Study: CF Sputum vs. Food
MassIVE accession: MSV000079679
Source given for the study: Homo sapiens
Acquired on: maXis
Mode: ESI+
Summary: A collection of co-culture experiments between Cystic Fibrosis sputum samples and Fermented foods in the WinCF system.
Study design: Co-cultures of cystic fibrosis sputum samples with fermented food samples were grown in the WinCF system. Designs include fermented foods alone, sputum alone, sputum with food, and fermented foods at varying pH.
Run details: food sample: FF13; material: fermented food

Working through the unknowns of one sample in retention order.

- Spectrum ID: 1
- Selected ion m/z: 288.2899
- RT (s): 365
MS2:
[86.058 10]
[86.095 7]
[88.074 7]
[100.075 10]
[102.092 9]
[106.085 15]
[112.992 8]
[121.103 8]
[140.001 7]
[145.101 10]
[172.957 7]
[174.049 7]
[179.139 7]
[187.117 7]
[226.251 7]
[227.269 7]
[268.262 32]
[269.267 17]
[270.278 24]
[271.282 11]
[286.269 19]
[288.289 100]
Best ion formula, uncertain: C17H38NO2+.

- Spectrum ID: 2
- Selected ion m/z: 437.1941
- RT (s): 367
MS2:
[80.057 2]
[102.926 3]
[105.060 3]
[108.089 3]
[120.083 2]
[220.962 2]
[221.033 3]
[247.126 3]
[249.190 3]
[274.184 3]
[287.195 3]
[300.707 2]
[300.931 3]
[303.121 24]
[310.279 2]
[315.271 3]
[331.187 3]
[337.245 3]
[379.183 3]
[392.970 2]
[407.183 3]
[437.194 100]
Best ion formula, uncertain: C24H30NaO6+.

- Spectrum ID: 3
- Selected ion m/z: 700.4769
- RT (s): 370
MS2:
[119.085 17] (C9H11+)
[120.087 6]
[135.080 10] (C9H11O+)
[136.087 6]
[212.155 7]
[266.926 6]
[267.254 5]
[268.263 67] (C17H34NO+)
[269.264 7]
[270.272 10]
[283.180 5]
[286.275 100] (C17H36NO2+)
[286.989 6]
[287.280 24]
[288.260 9]
[288.289 55] (C17H38NO2+)
[288.337 6]
[289.287 8]
[415.211 5] (C19H36KO7+)
[437.195 15]
[438.192 11]
[583.319 5]
Best ion formula, uncertain: C36H71KNO9+.

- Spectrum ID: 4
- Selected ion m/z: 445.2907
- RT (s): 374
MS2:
[86.099 11]
[112.075 10]
[112.994 10]
[126.030 10]
[131.033 11] (C5H7O4+)
[132.125 12]
[135.080 12] (C9H11O+)
[157.061 10] (C6H9N2O3+)
[161.131 9]
[184.119 11]
[186.149 100] (C10H20NO2+)
[187.151 24]
[214.144 30] (C11H20NO3+)
[215.183 9]
[233.149 10] (C10H21N2O4+)
[235.166 10] (C10H23N2O4+)
[284.014 9]
[293.938 10]
[321.246 9]
[339.161 9]
[355.233 13]
[380.853 9]
Likely formula C22H40N2O7 ([M+H]+, ion C22H41N2O7+).
Chance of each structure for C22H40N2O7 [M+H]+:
- Subenniatin A, CC(C)C(O)C(=O)N(C)C(C(=O)OC(C(=O)N(C)C(C(=O)O)C(C)C)C(C)C)C(C)C: 0.20
- CC(C)CC(O)C(=O)NC(C(=O)OC(C(=O)NC(CC(C)C)C(=O)O)C(C)C)C(C)C: 0.05
- something else: 0.75

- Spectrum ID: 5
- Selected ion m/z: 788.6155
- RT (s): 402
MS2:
[81.071 7] (C6H9+)
[104.105 5]
[110.868 7]
[115.087 5]
[125.133 5] (C9H17+)
[130.963 5]
[146.980 9]
[184.073 100]
[208.216 7]
[265.254 9] (C18H33O+)
[332.315 6] (C19H42NO3+)
[339.280 5]
[371.244 5]
[397.179 5]
[459.248 10]
[513.121 6]
[518.322 10]
[568.262 5]
[605.548 29]
[606.555 20]
[609.396 5]
[786.608 7]
Probably PC 36:1, C44H86NO8P, as [M+H]+.

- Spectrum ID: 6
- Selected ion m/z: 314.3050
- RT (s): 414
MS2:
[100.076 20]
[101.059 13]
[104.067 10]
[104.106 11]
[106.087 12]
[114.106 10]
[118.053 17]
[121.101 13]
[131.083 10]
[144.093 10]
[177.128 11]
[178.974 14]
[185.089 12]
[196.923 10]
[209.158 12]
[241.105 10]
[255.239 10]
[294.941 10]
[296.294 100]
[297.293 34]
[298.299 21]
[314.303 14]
The ion is C19H40NO2+.

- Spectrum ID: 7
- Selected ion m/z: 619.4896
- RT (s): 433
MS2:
[156.062 2]
[157.102 3]
[184.073 3]
[195.136 2]
[209.192 2]
[242.790 2]
[283.013 3]
[317.208 4]
[319.225 15] (C18H32NaO3+)
[320.226 4]
[321.155 2]
[321.240 100] (C18H34NaO3+)
[322.246 22]
[323.181 4]
[323.244 7]
[323.298 2]
[324.254 2]
[364.978 2]
[617.328 4]
Best ion formula, uncertain: C36H68NaO6+.

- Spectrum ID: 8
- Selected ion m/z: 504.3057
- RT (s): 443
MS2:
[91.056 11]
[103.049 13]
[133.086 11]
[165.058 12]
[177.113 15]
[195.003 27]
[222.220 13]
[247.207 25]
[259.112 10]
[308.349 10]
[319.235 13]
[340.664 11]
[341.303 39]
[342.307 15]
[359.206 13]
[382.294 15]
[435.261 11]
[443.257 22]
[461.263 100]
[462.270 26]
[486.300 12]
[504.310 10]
Probably LPE 18:0, C23H48NO7P, as [M+Na]+.
